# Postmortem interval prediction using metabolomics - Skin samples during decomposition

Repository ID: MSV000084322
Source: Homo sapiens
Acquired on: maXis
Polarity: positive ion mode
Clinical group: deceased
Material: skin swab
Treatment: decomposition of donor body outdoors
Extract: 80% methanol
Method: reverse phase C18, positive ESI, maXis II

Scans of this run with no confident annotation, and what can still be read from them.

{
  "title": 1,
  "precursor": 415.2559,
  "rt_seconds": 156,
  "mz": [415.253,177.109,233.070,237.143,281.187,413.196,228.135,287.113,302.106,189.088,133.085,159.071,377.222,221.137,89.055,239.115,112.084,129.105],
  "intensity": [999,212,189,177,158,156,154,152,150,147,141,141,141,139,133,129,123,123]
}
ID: Composition C18H39O10+; not identified further. This scan alone may not settle the call. Some main peaks are unassigned, so the spectrum may be mixed.

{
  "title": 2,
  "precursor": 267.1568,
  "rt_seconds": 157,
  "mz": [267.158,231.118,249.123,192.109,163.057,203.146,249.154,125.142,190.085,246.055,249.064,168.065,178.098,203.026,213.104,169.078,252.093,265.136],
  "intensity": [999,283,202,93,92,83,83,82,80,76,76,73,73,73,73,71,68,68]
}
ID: Best ion formula, uncertain: C15H23O4+. This scan alone may not settle the call.

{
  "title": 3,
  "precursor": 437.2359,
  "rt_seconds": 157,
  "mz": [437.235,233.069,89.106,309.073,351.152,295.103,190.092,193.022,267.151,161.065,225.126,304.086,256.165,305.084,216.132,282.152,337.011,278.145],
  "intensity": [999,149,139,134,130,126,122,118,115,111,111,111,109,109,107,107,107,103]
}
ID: Best ion formula, uncertain: C18H38NaO10+. This ion alone may not settle the call.

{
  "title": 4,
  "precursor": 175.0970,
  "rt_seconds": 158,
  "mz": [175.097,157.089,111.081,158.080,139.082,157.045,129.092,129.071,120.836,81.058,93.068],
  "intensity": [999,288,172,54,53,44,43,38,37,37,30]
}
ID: Likely formula C8H14O4 ([M+H]+, ion C8H15O4+).

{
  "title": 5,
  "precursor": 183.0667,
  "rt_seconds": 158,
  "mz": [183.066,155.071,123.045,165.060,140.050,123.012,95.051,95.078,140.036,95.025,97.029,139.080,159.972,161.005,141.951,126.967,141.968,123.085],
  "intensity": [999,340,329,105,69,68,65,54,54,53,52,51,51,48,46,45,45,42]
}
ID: Best ion formula, uncertain: C9H11O4+.

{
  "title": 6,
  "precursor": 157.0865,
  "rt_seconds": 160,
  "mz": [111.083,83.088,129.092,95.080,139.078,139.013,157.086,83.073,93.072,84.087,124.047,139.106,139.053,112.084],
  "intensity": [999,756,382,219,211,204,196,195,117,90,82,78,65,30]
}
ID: Composition C8H13O3+; not identified further. This scan alone may not settle the call.

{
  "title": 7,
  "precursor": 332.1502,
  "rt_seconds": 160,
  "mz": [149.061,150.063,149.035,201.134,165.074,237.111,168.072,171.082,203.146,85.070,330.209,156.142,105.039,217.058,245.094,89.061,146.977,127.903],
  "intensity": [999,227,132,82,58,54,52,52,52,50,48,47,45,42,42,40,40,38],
  "ion": ["C9H9O2+","","","","","C13H17O4+ loss of C5H5NO","","C12H11O+","","","","","","","","","",""]
}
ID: Best ion formula, uncertain: C18H22NO5+. Estimated probability 0.58.

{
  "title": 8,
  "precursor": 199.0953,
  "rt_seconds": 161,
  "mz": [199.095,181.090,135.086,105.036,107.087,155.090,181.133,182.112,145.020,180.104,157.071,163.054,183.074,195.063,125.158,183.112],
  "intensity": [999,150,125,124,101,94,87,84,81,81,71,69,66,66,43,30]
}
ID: Best ion formula, uncertain: C10H15O4+. This scan alone may not settle the call.

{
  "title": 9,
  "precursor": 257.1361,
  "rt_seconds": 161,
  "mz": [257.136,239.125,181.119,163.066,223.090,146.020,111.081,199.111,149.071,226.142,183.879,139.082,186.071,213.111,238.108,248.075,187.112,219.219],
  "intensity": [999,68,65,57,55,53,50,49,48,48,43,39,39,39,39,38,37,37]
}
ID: Precursor loses H2O to 239.125. No formula scored well. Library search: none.

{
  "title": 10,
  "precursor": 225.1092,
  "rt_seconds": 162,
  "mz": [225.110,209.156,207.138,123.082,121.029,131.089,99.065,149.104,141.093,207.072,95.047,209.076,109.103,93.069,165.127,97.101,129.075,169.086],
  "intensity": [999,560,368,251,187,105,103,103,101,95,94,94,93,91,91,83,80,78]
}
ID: Best ion formula, uncertain: C12H17O4+. This spectrum alone may not be enough to confirm it.

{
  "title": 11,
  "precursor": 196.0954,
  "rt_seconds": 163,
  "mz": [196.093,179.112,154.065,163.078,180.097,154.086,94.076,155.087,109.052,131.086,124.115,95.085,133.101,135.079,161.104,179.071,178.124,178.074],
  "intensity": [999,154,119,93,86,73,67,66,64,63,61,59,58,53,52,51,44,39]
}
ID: Best ion formula, uncertain: C8H15NNaO3+. This ion alone may not settle the call.

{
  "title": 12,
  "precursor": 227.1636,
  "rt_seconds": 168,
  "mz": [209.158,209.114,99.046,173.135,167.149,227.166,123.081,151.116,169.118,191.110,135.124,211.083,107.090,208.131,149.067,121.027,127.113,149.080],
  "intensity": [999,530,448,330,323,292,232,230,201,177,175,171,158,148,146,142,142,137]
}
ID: Best ion formula, uncertain: C13H23O3+. Some main peaks are unassigned, so the spectrum may be mixed.

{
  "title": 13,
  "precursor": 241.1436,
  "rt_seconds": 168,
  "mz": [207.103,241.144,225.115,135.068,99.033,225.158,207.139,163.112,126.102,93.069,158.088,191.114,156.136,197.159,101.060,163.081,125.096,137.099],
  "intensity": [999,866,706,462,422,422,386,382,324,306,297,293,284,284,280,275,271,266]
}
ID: Best ion formula, uncertain: C13H21O4+. This scan alone may not settle the call.

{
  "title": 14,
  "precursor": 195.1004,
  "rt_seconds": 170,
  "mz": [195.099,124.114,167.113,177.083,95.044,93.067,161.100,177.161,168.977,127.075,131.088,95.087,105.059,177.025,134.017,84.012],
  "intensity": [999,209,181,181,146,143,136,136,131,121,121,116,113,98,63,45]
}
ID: Composition C11H15O3+; not identified further. This scan alone may not settle the call.

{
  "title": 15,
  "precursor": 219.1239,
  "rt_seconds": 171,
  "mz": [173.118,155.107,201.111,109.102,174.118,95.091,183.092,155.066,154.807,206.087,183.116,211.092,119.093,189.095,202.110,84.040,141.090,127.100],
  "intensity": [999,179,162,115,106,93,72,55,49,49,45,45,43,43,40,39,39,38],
  "ion": ["C9H17O3+ loss of CH2O2","C9H15O2+ loss of CH2O2 + H2O","C10H17O4+ loss of H2O","C8H13+","","","","","","","","","","","","","",""]
}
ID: Likely formula C10H18O5 ([M+H]+, ion C10H19O5+). This scan alone may not settle the call. Estimated probability 0.76.

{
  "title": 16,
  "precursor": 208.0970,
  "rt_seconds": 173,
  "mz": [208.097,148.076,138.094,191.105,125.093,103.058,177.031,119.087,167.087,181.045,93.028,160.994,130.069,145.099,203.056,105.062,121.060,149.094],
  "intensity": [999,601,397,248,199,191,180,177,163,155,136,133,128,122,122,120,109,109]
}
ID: Best ion formula, uncertain: C11H14NO3+. This scan alone may not settle the call.

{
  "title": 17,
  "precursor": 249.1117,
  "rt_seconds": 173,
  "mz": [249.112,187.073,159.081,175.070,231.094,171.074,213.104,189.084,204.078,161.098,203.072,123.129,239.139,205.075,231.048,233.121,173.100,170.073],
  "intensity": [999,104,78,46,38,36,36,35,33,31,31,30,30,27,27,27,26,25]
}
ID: Best ion formula, uncertain: C14H17O4+. This scan alone may not settle the call.

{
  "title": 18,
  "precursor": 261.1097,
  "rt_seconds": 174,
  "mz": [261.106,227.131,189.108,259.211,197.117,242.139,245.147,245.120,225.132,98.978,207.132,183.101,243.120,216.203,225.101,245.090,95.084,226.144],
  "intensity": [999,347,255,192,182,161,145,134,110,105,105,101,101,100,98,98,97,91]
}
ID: Precursor loses HCl to 225.132. No formula scored well. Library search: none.

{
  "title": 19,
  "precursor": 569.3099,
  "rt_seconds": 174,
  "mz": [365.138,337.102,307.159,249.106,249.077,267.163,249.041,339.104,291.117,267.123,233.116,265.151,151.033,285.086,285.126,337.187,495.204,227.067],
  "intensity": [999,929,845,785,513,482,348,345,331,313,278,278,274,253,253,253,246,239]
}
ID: Best ion formula, uncertain: C24H50NaO13+. This ion alone may not settle the call.

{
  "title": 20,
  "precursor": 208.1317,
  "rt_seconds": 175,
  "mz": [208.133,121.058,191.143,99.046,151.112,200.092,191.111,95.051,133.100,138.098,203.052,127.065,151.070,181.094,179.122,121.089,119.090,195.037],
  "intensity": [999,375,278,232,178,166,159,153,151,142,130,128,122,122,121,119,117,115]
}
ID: Composition C12H18NO2+; not identified further. This scan alone may not settle the call. Some main peaks are unassigned, so the spectrum may be mixed.

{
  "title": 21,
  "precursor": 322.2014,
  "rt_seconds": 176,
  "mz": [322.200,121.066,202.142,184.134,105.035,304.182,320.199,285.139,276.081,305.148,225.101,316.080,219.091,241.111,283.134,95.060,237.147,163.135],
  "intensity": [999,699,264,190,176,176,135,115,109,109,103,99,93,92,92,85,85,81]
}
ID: Best ion formula, uncertain: C18H28NO4+.

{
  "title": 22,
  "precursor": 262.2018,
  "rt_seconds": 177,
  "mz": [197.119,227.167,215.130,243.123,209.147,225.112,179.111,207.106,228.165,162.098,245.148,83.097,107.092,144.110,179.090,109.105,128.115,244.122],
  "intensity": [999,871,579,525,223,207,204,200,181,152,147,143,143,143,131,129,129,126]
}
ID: Composition C13H28NO4+; not identified further. This scan alone may not settle the call. Some main peaks are unassigned, so the spectrum may be mixed.

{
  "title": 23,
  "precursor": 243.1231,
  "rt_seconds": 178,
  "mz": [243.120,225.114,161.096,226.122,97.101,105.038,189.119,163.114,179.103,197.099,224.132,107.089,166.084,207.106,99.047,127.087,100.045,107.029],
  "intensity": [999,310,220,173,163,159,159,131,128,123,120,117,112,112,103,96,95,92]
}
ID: Best ion formula, uncertain: C12H19O5+. This scan alone may not settle the call.

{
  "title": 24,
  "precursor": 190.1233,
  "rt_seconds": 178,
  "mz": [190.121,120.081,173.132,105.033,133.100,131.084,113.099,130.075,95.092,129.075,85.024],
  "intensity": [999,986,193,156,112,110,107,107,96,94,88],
  "ion": ["C12H16NO+ precursor","C8H10N+ loss of C4H6O","","C7H5O+ loss of C5H11N","C10H13+ loss of C2H3NO","C10H11+ loss of C2H5NO","","","","",""]
}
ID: Best ion formula, uncertain: C12H16NO+. Estimated probability 0.67.
Chance of each structure for C12H15NO [M+H]+: 20% 1,3,3-trimethyl-4-phenylazetidin-2-one, CN1C(=O)C(C)(C)C1c1ccccc1; 80% none of these

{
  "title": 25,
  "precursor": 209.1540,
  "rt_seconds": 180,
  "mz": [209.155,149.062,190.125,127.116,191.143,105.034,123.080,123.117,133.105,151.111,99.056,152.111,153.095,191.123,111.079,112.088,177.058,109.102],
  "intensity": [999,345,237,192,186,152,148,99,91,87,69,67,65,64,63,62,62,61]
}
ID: Best ion formula, uncertain: C13H21O2+.
